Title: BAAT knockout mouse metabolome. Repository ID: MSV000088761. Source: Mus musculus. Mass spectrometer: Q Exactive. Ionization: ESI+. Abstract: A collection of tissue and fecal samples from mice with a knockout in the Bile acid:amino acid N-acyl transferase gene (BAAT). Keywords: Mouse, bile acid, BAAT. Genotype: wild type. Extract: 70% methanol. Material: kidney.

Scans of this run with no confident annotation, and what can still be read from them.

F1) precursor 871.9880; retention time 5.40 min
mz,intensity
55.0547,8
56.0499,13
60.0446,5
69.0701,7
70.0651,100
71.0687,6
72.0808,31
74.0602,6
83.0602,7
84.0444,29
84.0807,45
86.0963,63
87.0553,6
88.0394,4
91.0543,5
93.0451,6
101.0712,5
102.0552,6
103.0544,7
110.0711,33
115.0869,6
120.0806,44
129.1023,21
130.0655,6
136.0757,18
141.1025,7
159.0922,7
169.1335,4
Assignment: Low-mass fragments fit 141.1025 C7H13N2O+, 136.0757 C8H10NO+, 130.0655 C9H8N+, 129.1023 C6H13N2O+, 120.0806 C8H10N+, 115.0869 C5H11N2O+, 110.0711 C5H8N3+, 103.0544 C8H7+, 102.0552 C4H8NO2+, 93.0451 C5H5N2+, 87.0553 C3H7N2O+, 86.0963 C5H12N+, 84.0807 C5H10N+, 84.0444 C4H6NO+, 83.0602 C4H7N2+, 74.0602 C3H8NO+, 72.0808 C4H10N+, 70.0651 C4H8N+, 69.0701 C5H9+, 60.0446 C2H6NO+, 56.0499 C3H6N+, 55.0547 C4H7+. Possible markers: 136.0757 (tyrosine immonium), 120.0806 (phenylalanine immonium), 110.0711 (histidine immonium). No confident formula. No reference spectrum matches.

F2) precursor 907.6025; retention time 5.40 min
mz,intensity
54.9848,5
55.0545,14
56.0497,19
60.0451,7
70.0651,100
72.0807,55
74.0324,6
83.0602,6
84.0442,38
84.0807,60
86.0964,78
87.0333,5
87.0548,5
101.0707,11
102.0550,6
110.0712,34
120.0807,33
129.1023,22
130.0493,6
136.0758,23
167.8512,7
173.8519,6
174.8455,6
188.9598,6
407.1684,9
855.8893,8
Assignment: Low-mass fragments fit 136.0758 C8H10NO+, 130.0493 C5H8NO3+, 129.1023 C6H13N2O+, 120.0807 C8H10N+, 110.0712 C5H8N3+, 102.0550 C4H8NO2+, 101.0707 C4H9N2O+, 87.0548 C3H7N2O+, 86.0964 C5H12N+, 84.0807 C5H10N+, 84.0442 C4H6NO+, 83.0602 C4H7N2+, 72.0807 C4H10N+, 70.0651 C4H8N+, 56.0497 C3H6N+, 55.0545 C4H7+. Possible markers: 136.0758 (tyrosine immonium), 120.0807 (phenylalanine immonium), 110.0712 (histidine immonium). No confident formula. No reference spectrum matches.

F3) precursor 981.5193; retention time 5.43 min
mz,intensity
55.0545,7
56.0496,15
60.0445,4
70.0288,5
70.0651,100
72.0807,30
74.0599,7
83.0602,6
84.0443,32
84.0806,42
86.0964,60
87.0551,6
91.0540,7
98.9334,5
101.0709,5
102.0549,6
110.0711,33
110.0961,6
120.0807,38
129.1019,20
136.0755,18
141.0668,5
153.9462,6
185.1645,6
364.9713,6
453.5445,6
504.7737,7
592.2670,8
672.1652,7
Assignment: Low-mass fragments fit 136.0755 C8H10NO+, 129.1019 C6H13N2O+, 120.0807 C8H10N+, 110.0961 C7H12N+, 110.0711 C5H8N3+, 102.0549 C4H8NO2+, 101.0709 C4H9N2O+, 91.0540 C7H7+, 87.0551 C3H7N2O+, 86.0964 C5H12N+, 84.0806 C5H10N+, 84.0443 C4H6NO+, 83.0602 C4H7N2+, 74.0599 C3H8NO+, 72.0807 C4H10N+, 70.0651 C4H8N+, 56.0496 C3H6N+, 55.0545 C4H7+. Possible markers: 136.0755 (tyrosine immonium), 120.0807 (phenylalanine immonium), 110.0711 (histidine immonium). No confident formula. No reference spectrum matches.
